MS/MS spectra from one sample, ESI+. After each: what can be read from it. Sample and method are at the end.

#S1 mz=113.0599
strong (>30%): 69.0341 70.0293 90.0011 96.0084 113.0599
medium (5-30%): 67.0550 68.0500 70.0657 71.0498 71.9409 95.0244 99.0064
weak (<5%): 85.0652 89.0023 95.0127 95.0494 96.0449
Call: Ion formula C6H9O2+; adduct and structure open. Elutes at 3.3 min.

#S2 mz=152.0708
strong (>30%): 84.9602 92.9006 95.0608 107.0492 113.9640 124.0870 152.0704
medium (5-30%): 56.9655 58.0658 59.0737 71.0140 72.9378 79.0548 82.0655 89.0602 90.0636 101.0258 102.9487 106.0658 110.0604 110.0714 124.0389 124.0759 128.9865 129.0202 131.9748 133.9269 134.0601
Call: Best ion formula, uncertain: C8H10NO2+. Elutes at 0.6 min.

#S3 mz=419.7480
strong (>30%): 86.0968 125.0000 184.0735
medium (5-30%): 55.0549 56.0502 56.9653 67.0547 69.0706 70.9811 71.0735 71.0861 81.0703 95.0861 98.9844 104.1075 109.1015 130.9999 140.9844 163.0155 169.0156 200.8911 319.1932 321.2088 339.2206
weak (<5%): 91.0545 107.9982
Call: Small ions: 109.1015 C8H13+, 104.1075 C5H14NO+, 95.0861 C7H11+, 86.0968 C5H12N+, 81.0703 C6H9+, 71.0861 C5H11+, 69.0706 C5H9+, 67.0547 C5H7+, 56.0502 C3H6N+, 55.0549 C4H7+. No formula scored well. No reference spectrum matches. Elutes at 7.8 min.

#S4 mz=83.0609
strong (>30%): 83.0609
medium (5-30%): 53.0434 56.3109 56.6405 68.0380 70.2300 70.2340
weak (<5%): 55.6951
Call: Ion formula C4H7N2+; adduct and structure open. May be an in-source fragment. Elutes at 7.2 min.

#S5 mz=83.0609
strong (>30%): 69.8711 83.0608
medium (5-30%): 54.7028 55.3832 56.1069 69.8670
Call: Ion formula C4H7N2+; adduct and structure open. May be an in-source fragment. Elutes at 7.6 min.

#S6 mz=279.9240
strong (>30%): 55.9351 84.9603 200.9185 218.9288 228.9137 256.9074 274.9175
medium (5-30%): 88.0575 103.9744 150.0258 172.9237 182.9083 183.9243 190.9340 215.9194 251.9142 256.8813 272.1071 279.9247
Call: Likely inorganic or metal-containing ion. Estimated probability 0.80. Elutes at 1.8 min.

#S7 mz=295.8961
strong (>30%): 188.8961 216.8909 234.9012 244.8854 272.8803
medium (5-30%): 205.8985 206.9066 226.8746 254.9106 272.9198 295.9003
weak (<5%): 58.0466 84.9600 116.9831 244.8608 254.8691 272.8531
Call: Likely inorganic or metal-containing ion. Estimated probability 0.80. Elutes at 1.3 min.

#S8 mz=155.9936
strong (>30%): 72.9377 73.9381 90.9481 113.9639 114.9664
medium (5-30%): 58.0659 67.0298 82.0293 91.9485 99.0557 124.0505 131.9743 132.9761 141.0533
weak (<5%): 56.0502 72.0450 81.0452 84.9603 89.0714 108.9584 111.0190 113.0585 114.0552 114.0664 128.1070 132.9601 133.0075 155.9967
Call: Likely inorganic or metal-containing ion. Estimated probability 0.80. Elutes at 1.0 min.

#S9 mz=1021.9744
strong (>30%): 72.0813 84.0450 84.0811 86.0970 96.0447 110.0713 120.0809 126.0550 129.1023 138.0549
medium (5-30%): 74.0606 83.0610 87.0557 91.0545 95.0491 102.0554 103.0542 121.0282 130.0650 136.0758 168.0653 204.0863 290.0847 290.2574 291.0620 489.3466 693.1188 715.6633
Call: Small ions: 130.0650 C9H8N+, 120.0809 C8H10N+, 110.0713 C5H8N3+, 103.0542 C8H7+, 102.0554 C4H8NO2+, 91.0545 C7H7+, 87.0557 C3H7N2O+, 86.0970 C5H12N+, 84.0811 C5H10N+, 84.0450 C4H6NO+, 83.0610 C4H7N2+, 74.0606 C3H8NO+, 72.0813 C4H10N+. No formula scored well. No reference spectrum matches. Elutes at 5.3 min.

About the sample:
Mass spectrometer: Q Exactive
Study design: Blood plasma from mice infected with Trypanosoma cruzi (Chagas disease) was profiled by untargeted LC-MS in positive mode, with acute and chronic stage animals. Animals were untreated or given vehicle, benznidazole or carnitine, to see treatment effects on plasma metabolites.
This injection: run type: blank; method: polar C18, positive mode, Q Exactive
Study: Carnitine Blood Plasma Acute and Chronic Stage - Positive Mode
